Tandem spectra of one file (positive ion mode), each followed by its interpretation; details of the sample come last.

{"id": "F1", "chargeState": "1+", "selectedIonMz": 263.1269, "moz": [203.107, 245.154, 217.123, 245.118, 147.081, 263.130, 107.086, 145.102, 175.076, 227.178, 200.256, 189.091, 185.133, 137.059, 95.086, 188.786, 81.070], "height": [100, 24, 11, 9, 8, 7, 7, 7, 7, 6, 6, 6, 6, 6, 6, 5, 5], "ion": ["C13H15O2+ (C2H4O2 lost)", "", "C14H17O2+ (CH2O2 lost)", "C15H17O3+ (H2O lost)", "C10H11O+ (C5H8O3 lost)", "C15H19O4+ precursor", "C8H11+ (C7H8O4 lost)", "C11H13+ (C4H6O4 lost)", "C11H11O2+ (C4H8O2 lost)", "", "", "C12H13O2+ (C3H6O2 lost)", "C14H17+ (CH2O4 lost)", "C8H9O2+ (C7H10O2 lost)", "C7H11+ (C8H8O4 lost)", "", "C6H9+ (C9H10O4 lost)"]}
Ion C15H19O4+, likely [M+H]+ of C15H18O4; structure open. Estimated probability 0.72. Retention time: 3.6 min.

{"id": "F2", "chargeState": "1+", "selectedIonMz": 277.1428, "moz": [231.174, 135.080, 259.133, 231.138, 121.102, 277.145, 213.164, 93.070, 149.096, 123.081, 81.070, 161.096, 109.065, 135.117, 175.112, 217.122, 213.127, 109.101], "height": [100, 71, 44, 36, 35, 33, 24, 23, 23, 14, 13, 13, 12, 11, 11, 11, 11, 11], "ion": ["", "C9H11O+ (C7H10O3 lost)", "C16H19O3+ (H2O lost)", "C15H19O2+ (CH2O2 lost)", "C9H13+ (C7H8O4 lost)", "C16H21O4+ precursor", "", "C7H9+ (C9H12O4 lost)", "C10H13O+ (C6H8O3 lost)", "C8H11O+ (C8H10O3 lost)", "C6H9+ (C10H12O4 lost)", "C11H13O+ (C5H8O3 lost)", "C7H9O+ (C9H12O3 lost)", "C10H15+ (C6H6O4 lost)", "C12H15O+ (C4H6O3 lost)", "C14H17O2+ (C2H4O2 lost)", "C15H17O+ (CH2O2 + H2O lost)", "C8H13+ (C8H8O4 lost)"]}
Ion formula C16H21O4+; adduct and structure open. Estimated probability 0.99. Retention time: 3.9 min.
Chance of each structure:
- 0.10 CC(=CCC1=C(C)C(=O)C(C)=C(C)C1=O)CCC(=O)O as [M+H]+
- 0.05 Cc1c(C)c(O)c(C=CC2(C)CCC(=O)O2)c(C)c1O as [M+H]+
- 0.04 Tocopheronic acid, CC1=C(C)C(=O)C(CCC(C)(O)CCC(=O)O)=C(C)C1=O as [M+H-H2O]+
- 0.81 other

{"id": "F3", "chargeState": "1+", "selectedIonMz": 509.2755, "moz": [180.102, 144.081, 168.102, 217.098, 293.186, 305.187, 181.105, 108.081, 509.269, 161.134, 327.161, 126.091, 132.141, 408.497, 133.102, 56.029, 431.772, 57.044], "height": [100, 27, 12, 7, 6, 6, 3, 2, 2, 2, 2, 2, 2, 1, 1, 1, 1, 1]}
Formula candidates: C28H37N4O5+ (score 0.22, explains 85%). By mass alone: 168.102 C9H14NO2+, 144.081 C10H10N+. Retention time: 3.9 min.

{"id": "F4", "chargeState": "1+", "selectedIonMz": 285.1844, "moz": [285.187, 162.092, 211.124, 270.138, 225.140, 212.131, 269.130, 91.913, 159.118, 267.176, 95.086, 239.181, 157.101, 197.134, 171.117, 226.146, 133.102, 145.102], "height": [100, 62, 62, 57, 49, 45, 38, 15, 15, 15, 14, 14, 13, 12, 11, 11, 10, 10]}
Likely calcium adduct ion: CaC13H29N2O2+. Estimated probability 0.55. Retention time: 3.8 min.

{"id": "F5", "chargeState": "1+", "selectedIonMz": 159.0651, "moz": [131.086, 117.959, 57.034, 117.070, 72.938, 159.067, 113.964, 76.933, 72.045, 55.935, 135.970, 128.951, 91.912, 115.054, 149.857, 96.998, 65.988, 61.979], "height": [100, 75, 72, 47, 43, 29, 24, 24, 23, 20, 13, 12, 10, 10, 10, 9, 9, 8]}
Ion formula probably C7H11O4+. This scan alone may not settle the call. Retention time: 3.6 min.

{"id": "F6", "chargeState": "1+", "selectedIonMz": 472.2440, "moz": [180.102, 303.170, 347.160, 124.076, 181.106, 168.066, 304.173, 348.164, 472.244, 166.086], "height": [100, 29, 26, 6, 6, 5, 3, 3, 3, 2], "ion": ["C10H14NO2+", "C17H23N2O3+ (C8H11NO3 lost)", "C18H23N2O5+ (C7H11NO lost)", "C7H10NO+", "", "C8H10NO3+", "", "", "C25H34N3O6+ precursor", ""]}
Ion formula probably C25H34N3O6+. This scan alone may not settle the call. Estimated probability 0.88. Retention time: 3.8 min.

{"id": "F7", "chargeState": "1+", "selectedIonMz": 333.2057, "moz": [333.207, 315.196, 269.190, 303.196, 147.117, 315.232, 107.086, 81.070, 287.200, 121.101, 209.133, 95.086, 145.101, 105.070, 173.132, 257.191, 133.101, 268.178], "height": [100, 51, 45, 32, 29, 26, 26, 26, 24, 24, 23, 23, 21, 20, 19, 19, 18, 18], "ion": ["C20H29O4+ precursor", "C20H27O3+ (H2O lost)", "C19H25O+ (CH2O2 + H2O lost)", "C19H27O3+ (CH2O lost)", "C11H15+ (C9H14O4 lost)", "", "C8H11+", "C6H9+", "C19H27O2+ (CH2O2 lost)", "C9H13+", "", "C7H11+", "C11H13+ (C9H16O4 lost)", "C8H9+", "C13H17+ (C7H12O4 lost)", "C18H25O+ (C2H4O3 lost)", "C10H13+", ""]}
Ion formula C20H29O4+; adduct and structure open. This scan alone may not settle the call. Estimated probability 0.96. Retention time: 4.0 min.

{"id": "F8", "chargeState": "1+", "selectedIonMz": 287.1250, "moz": [287.125, 162.091, 241.196, 186.104, 269.190, 95.086, 133.101, 185.133, 109.101, 119.085, 147.117, 81.070, 145.101, 173.134, 159.117, 227.180, 199.148, 269.112], "height": [100, 10, 8, 6, 5, 4, 3, 3, 3, 2, 2, 2, 2, 2, 2, 2, 2, 2], "ion": ["C15H20NaO4+ precursor", "", "", "C13H14O+•", "", "C7H11+ (C8H9NaO4 lost)", "C10H13+ (C5H7NaO4 lost)", "C14H17+ (CH3NaO4 lost)", "C8H13+ (C7H7NaO4 lost)", "C9H11+ (C6H9NaO4 lost)", "C11H15+ (C4H5NaO4 lost)", "C6H9+", "C11H13+ (C4H7NaO4 lost)", "", "C12H15+ (C3H5NaO4 lost)", "", "", ""]}
Ion C15H20NaO4+, likely [M+Na]+ of C15H20O4; structure open. Estimated probability 0.72. Retention time: 4.0 min.

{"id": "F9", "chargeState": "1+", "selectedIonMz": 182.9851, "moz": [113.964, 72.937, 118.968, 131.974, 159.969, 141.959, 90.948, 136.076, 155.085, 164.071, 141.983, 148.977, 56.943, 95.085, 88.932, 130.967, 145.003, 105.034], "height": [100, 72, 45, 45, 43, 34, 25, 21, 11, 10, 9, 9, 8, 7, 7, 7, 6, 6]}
Reads as inorganic or metal-containing ion. Estimated probability 0.80. Retention time: 3.7 min.

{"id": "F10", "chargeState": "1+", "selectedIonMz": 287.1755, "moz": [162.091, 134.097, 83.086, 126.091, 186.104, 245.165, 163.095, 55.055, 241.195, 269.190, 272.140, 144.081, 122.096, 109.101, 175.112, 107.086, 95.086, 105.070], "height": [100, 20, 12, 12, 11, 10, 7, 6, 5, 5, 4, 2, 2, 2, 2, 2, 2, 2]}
Formula candidates: C17H23N2O2+ (score 0.52, explains 80%). If right, neutral C17H22N2O2, [M+H]+. Assuming C17H23N2O2+: assigned ions: 245.165 C15H21N2O+, 162.091 C10H12NO+, 134.097 C9H12N+, 126.091 C7H12NO+, 83.086 C6H11+, 55.055 C4H7+. Neutral losses: C2H2O to 245.165. Retention time: 4.0 min.

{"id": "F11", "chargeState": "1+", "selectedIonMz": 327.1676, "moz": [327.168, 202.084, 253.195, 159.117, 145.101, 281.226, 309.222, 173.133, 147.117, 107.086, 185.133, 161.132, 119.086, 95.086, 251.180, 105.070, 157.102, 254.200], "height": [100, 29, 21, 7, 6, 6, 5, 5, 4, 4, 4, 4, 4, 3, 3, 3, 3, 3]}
By mass alone: 173.133 C13H17+, 161.132 C12H17+, 159.117 C12H15+, 157.102 C12H13+, 147.117 C11H15+, 145.101 C11H13+, 119.086 C9H11+, 107.086 C8H11+, 105.070 C8H9+, 95.086 C7H11+. Retention time: 3.9 min.

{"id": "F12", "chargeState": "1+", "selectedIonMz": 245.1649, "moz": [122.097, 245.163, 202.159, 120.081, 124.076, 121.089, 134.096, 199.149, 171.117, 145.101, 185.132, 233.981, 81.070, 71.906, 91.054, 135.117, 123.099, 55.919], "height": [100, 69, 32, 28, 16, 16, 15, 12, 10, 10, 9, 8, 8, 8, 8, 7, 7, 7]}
Formula candidates: C15H21N2O+ (score 0.89, explains 75%). If right, neutral C15H20N2O, [M+H]+. Assuming C15H21N2O+: fragments: 202.159 C14H20N+, 185.132 C14H17+, 171.117 C13H15+, 145.101 C11H13+, 135.117 C10H15+, 134.096 C9H12N+, 124.076 C7H10NO+, 122.097 C8H12N+, 120.081 C8H10N+, 91.054 C7H7+, 81.070 C6H9+. Neutral losses: HNCO to 202.159. Retention time: 4.0 min.

{"id": "F13", "chargeState": "1+", "selectedIonMz": 373.1988, "moz": [373.200, 333.205, 315.196, 355.264, 355.189, 159.117, 133.101, 337.254, 147.117, 145.102, 199.149, 107.085, 95.086, 297.156, 171.117, 131.086, 259.168, 213.163], "height": [100, 25, 17, 15, 5, 5, 5, 4, 4, 4, 3, 3, 3, 3, 3, 3, 3, 3], "ion": ["C20H30NaO5+ precursor", "C20H29O4+ (HNaO lost)", "C20H27O3+ (H3NaO2 lost)", "", "C20H28NaO4+ (H2O lost)", "C12H15+", "C10H13+", "", "C11H15+", "C11H13+", "C15H19+ (C5H11NaO5 lost)", "C8H11+", "C7H11+", "", "C13H15+", "C10H11+", "C15H24NaO2+ (C5H6O3 lost)", ""]}
Ion C20H30NaO5+, likely [M+Na]+ of C20H30O5; structure open. Estimated probability 0.83. Retention time: 4.0 min.

{"id": "F14", "chargeState": "1+", "selectedIonMz": 346.2590, "moz": [60.045, 173.117, 346.259, 142.123, 160.133, 232.155, 196.132, 211.133, 139.112, 155.107, 99.081, 214.145, 328.248, 109.102, 329.213, 180.102, 265.197, 107.086], "height": [100, 15, 11, 11, 9, 7, 7, 6, 6, 5, 5, 4, 4, 2, 2, 2, 2, 1], "ion": ["C2H6NO+", "C9H17O3+ (C9H19NO2 lost)", "C18H36NO5+ precursor", "C8H16NO+", "C8H18NO2+ (C10H18O3 lost)", "C11H22NO4+ (C7H14O lost)", "", "", "C9H15O+", "C9H15O2+ (C9H21NO3 lost)", "C6H11O+", "C11H20NO3+ (C7H16O2 lost)", "", "", "", "", "", ""]}
Ion formula probably C18H36NO5+. This scan alone may not settle the call. Estimated probability 0.85. Retention time: 3.7 min.

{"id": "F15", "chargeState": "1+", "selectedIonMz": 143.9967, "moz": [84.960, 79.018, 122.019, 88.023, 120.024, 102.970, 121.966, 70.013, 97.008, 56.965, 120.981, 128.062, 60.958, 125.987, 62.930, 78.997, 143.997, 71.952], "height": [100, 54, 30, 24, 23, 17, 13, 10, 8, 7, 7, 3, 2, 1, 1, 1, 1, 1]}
Reads as inorganic or metal-containing ion. This scan alone may not settle the call. Estimated probability 0.78. Retention time: 3.8 min.

{"id": "F16", "chargeState": "1+", "selectedIonMz": 194.1175, "moz": [194.118, 135.044, 58.066, 71.952, 130.989, 112.978, 111.969, 107.049, 147.117, 136.047, 129.979, 105.070, 135.117, 93.070, 149.060, 141.971, 91.054, 134.105], "height": [100, 61, 18, 17, 7, 6, 5, 3, 2, 2, 2, 1, 1, 1, 1, 1, 1, 1], "ion": ["C11H16NO2+ precursor", "C8H7O2+ (C3H9N lost)", "C3H8N+ (C8H8O2 lost)", "", "", "", "", "C7H7O+ (C4H9NO lost)", "", "", "", "", "", "", "", "", "", ""]}
Ion C11H16NO2+, likely [M]+ of C11H16NO2; structure open. Estimated probability 0.81. Retention time: 3.7 min.
Chance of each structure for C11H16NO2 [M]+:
- 0.48 (4-carboxyphenyl)methyl-trimethylazanium, C[N+](C)(C)Cc1ccc(C(=O)O)cc1
- 0.03 (3-carboxyphenyl)methyl-trimethylazanium, C[N+](C)(C)Cc1cccc(C(=O)O)c1
- 0.49 other

{"id": "F17", "chargeState": "1+", "selectedIonMz": 470.2649, "moz": [345.181, 470.265, 166.086, 83.086, 126.091, 301.155, 180.102, 346.184, 55.055, 345.144, 285.160, 178.086, 344.174, 152.071, 124.076, 303.167, 108.081, 452.332], "height": [100, 71, 29, 18, 16, 12, 11, 10, 8, 7, 6, 5, 5, 2, 2, 2, 2, 1], "ion": ["C19H25N2O4+ (C7H11NO lost)", "C26H36N3O5+ precursor", "C9H12NO2+", "C6H11+", "C7H12NO+", "C17H21N2O3+ (C9H15NO2 lost)", "C10H14NO2+", "", "C4H7+", "C18H21N2O5+ (C8H15N lost)", "C17H21N2O2+ (C9H15NO3 lost)", "C10H12NO2+", "", "", "", "", "", ""]}
Ion formula probably C26H36N3O5+. May be an in-source fragment. Estimated probability 0.85. Retention time: 3.6 min.

{"id": "F18", "chargeState": "1+", "selectedIonMz": 292.2627, "moz": [292.263, 91.054, 200.201, 168.102, 58.066, 151.112, 229.159, 133.102, 275.202, 176.083, 95.049, 108.081, 149.096, 126.091, 177.128, 93.070, 79.055, 166.086], "height": [100, 52, 24, 14, 12, 7, 3, 2, 2, 2, 2, 2, 2, 2, 2, 2, 1, 1], "ion": ["C19H34NO+ precursor", "C7H7+", "C12H26NO+ (C7H8 lost)", "", "C3H8N+", "C10H15O+ (C9H19N lost)", "", "C10H13+ (C9H21NO lost)", "", "", "", "", "", "", "", "", "", ""]}
Ion C19H34NO+, likely [M]+ of C19H34NO; structure open. Estimated probability 0.82. Retention time: 3.9 min.
Chance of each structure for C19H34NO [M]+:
- 0.17 C[N+](C)(CCCCCCCCCCO)Cc1ccccc1 (in silico)
- 0.83 other

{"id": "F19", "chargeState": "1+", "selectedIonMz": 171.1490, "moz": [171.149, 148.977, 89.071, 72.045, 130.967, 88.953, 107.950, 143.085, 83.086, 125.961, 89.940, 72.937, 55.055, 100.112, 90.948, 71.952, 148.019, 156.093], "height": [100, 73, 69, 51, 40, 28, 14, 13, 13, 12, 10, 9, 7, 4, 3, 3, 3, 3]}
Ion formula probably C9H19N2O+. Retention time: 4.0 min.

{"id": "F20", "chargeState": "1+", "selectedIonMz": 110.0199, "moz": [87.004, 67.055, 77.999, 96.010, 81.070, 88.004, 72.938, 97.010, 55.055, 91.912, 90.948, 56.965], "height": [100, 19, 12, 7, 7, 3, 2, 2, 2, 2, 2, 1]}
Likely magnesium adduct ion: MgC2H4N3O+. This scan alone may not settle the call. Estimated probability 0.90. Retention time: 3.9 min.

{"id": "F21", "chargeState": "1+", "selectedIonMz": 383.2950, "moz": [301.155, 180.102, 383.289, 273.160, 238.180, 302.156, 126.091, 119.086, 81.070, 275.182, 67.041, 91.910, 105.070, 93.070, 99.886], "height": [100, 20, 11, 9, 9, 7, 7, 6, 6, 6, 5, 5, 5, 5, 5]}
Ion formula probably C26H39O2+. This scan alone may not settle the call. Much of the strong signal is not assigned to this ion. Retention time: 3.8 min.

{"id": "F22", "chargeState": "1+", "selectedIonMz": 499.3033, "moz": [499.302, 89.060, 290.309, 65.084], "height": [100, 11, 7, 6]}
Ion formula probably C28H44NaO6+. Another ion of the same compound would help confirm this. Retention time: 3.8 min.

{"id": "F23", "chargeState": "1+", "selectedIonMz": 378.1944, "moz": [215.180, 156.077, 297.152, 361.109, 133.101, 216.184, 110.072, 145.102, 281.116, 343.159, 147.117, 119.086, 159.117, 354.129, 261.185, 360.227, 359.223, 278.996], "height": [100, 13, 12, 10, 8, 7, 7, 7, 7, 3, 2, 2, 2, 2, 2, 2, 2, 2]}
Formula candidates: C20H29ClN3O2+ (score 0.18, explains 68%). By mass alone: 156.077 C6H10N3O2+, 145.102 C11H13+, 133.101 C10H13+, 110.072 C5H8N3+. Retention time: 3.7 min.

{"id": "F24", "chargeState": "1+", "selectedIonMz": 275.1752, "moz": [150.092, 275.172, 126.092, 108.081, 186.104, 147.117, 83.086, 159.117, 107.049, 133.101, 105.070, 233.165, 95.086, 121.102, 147.081, 119.086, 173.132, 81.070], "height": [100, 21, 12, 10, 8, 5, 5, 5, 5, 4, 4, 4, 4, 4, 4, 4, 4, 3], "ion": ["C9H12NO+ (C7H11NO lost)", "C16H23N2O2+ precursor", "C7H12NO+ (C9H11NO lost)", "C7H10N+ (C9H13NO2 lost)", "", "C11H15+ (C5H8N2O2 lost)", "C6H11+ (C10H12N2O2 lost)", "C12H15+ (C4H8N2O2 lost)", "C7H7O+ (C9H16N2O lost)", "C10H13+ (C6H10N2O2 lost)", "C8H9+ (C8H14N2O2 lost)", "", "", "", "", "", "", ""]}
Ion formula probably C16H23N2O2+. Estimated probability 0.73. Retention time: 3.7 min.

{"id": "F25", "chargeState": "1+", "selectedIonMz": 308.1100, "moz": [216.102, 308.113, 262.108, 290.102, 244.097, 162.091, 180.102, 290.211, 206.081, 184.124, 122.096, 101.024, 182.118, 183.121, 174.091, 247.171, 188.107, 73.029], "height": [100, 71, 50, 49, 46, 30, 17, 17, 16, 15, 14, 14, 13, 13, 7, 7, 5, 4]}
By mass alone: 122.096 C8H12N+, 101.024 C4H5O3+. Retention time: 4.0 min.

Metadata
Species: Rattus norvegicus
MS platform: Q Exactive
Preparation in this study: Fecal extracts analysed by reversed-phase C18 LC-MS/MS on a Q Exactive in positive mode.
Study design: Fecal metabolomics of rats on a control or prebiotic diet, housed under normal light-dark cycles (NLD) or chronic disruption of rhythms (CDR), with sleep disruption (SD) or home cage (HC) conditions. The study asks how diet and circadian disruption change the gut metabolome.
Sample metadata: treatment: prebiotic diet; material: feces; setting: chronic disruption of rhythms
Study: ONR Primary - Rat - fecal
